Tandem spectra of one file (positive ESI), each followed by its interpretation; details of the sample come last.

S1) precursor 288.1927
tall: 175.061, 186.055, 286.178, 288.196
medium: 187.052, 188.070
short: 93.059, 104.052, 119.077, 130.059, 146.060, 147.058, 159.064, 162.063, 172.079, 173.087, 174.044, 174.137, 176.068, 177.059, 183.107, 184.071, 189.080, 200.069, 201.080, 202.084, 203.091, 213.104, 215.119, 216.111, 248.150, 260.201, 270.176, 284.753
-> Ion formula probably C18H26NO2+. It comes off at 464 s.

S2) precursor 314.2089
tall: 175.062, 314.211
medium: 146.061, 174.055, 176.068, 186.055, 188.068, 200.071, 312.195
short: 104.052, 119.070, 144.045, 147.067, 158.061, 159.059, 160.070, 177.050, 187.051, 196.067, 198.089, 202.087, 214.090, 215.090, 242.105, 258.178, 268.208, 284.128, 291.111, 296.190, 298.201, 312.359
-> Ion C20H28NO2+, likely [M+H]+ of C20H27NO2; structure open. Class: Quinolines and derivatives. Confidence 0.80. It comes off at 441 s.
Structure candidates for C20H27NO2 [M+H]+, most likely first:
1-hydroxy-2-[(Z)-undec-4-enyl]quinolin-4-one, CCCCCCC=CCCCc1cc(=O)c2ccccc2n1O, p=0.15
not listed, p=0.85
Assigned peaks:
144.045 C9H6NO+
146.061 C9H8NO+
158.061 C10H8NO+
174.055 C10H8NO2+
186.055 C11H8NO2+
198.089 C13H12NO+
200.071 C12H10NO2+
202.087 C12H12NO2+
268.208 C19H26N+ (loss of CH2O2)
314.211 C20H28NO2+ (precursor)

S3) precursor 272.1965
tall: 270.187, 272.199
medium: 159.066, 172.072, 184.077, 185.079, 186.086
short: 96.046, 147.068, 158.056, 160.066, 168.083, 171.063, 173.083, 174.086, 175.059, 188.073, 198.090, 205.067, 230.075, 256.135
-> Probably not a sample metabolite as such: magnesium adduct ion, MgC13H27N3Na+. A better scan would help confirm this. Confidence 0.64. It comes off at 473 s.

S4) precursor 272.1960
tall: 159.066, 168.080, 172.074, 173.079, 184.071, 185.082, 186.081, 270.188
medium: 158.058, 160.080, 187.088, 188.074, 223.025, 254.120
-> Probably not a sample metabolite as such: magnesium adduct ion, MgC13H27N3Na+. A better scan would help confirm this. Confidence 0.65. It comes off at 494 s.

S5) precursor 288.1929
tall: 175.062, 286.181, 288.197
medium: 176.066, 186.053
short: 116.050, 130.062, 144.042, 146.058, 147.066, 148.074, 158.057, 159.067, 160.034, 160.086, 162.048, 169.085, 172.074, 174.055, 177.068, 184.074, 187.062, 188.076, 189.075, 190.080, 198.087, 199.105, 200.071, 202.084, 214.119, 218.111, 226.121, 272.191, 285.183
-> Ion formula probably C18H26NO2+. It comes off at 504 s.

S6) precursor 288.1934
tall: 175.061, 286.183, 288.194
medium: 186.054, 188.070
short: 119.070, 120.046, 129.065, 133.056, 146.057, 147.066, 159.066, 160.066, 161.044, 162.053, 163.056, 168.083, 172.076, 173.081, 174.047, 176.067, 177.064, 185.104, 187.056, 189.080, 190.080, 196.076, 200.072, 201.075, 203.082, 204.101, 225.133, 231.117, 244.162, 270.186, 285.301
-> Composition C18H26NO2+; not identified further. It comes off at 443 s.

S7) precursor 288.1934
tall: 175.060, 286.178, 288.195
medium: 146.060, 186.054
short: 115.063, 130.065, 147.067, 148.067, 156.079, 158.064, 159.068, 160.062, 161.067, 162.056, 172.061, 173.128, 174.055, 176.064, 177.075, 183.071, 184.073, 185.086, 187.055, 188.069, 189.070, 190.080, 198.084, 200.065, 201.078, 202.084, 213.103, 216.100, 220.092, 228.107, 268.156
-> Composition C18H26NO2+; not identified further. It comes off at 441 s.

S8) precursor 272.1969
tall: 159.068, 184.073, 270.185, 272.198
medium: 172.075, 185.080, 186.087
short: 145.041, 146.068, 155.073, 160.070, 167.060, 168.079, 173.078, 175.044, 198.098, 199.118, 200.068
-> Probably not a sample metabolite as such: magnesium adduct ion, MgC13H27N3Na+. A better scan would help confirm this. Confidence 0.63. It comes off at 485 s.

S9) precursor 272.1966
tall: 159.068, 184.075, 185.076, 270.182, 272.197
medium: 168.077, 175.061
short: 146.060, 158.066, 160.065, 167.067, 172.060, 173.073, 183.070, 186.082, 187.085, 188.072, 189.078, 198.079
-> Probably not a sample metabolite as such: magnesium adduct ion, MgC13H27N3Na+. A better scan would help confirm this. Confidence 0.61. It comes off at 498 s.

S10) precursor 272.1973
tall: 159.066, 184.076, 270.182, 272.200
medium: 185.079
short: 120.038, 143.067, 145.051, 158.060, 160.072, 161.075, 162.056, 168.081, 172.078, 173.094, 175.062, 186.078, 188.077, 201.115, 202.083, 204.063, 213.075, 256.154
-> Probably not a sample metabolite as such: magnesium adduct ion, MgC13H27N3Na+. A better scan would help confirm this. Confidence 0.51. It comes off at 439 s.

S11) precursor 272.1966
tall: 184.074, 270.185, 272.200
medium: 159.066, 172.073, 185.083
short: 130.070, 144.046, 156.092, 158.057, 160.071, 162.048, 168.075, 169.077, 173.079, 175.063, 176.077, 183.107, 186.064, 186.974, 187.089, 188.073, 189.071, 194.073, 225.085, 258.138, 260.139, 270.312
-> Probably not a sample metabolite as such: magnesium adduct ion, MgC13H27N3Na+. A better scan would help confirm this. Confidence 0.52. It comes off at 508 s.

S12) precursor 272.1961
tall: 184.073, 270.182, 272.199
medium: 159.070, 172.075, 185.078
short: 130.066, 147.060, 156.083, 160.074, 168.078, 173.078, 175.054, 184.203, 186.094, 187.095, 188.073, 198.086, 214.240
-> Probably not a sample metabolite as such: magnesium adduct ion, MgC13H27N3Na+. A better scan would help confirm this. Confidence 0.67. It comes off at 475 s.

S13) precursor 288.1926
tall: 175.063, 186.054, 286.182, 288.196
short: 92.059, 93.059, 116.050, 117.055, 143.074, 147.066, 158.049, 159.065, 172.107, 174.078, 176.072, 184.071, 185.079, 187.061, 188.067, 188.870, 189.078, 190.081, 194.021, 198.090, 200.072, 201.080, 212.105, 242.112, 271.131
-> Composition C18H26NO2+; not identified further. It comes off at 481 s.

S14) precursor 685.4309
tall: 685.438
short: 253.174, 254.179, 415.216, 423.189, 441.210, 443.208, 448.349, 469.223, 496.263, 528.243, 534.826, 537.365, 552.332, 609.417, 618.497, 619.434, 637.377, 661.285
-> [M+Na]+ of C42H63O4P; a weak lead is Tris(2,4-di-tert-butylphenyl)phosphate, CC(C)(C)c1ccc(OP(=O)(Oc2ccc(C(C)(C)C)cc2C(C)(C)C)Oc2ccc(C(C)(C)C)cc2C(C)(C)C)c(C(C)(C)C)c1 or something close to it. Another ion of the same compound would help confirm this. Confidence 0.61. It comes off at 452 s.

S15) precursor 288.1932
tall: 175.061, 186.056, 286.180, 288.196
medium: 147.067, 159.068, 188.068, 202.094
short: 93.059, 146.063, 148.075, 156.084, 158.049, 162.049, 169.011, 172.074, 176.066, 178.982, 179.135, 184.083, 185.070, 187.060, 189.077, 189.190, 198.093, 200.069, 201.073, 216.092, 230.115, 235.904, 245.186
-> Composition C18H26NO2+; not identified further. It comes off at 512 s.

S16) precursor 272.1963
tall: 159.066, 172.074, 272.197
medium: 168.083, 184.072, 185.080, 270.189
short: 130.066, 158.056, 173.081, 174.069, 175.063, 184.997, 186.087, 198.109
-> Probably not a sample metabolite as such: magnesium adduct ion, MgC13H27N3Na+. A better scan would help confirm this. Confidence 0.63. It comes off at 496 s.

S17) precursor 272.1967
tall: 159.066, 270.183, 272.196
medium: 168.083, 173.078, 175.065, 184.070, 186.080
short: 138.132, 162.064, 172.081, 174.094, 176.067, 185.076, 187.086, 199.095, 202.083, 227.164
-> Probably not a sample metabolite as such: magnesium adduct ion, MgC13H27N3Na+. A better scan would help confirm this. Confidence 0.65. It comes off at 477 s.

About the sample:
Organism or sample type: Pseudomonas aeruginosa
Mass spectrometer: microTOF LC
Genotype: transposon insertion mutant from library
Strain: PA14
Extract: ethyl acetate/methanol
Dataset: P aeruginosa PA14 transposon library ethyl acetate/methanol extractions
Keywords: proteomics
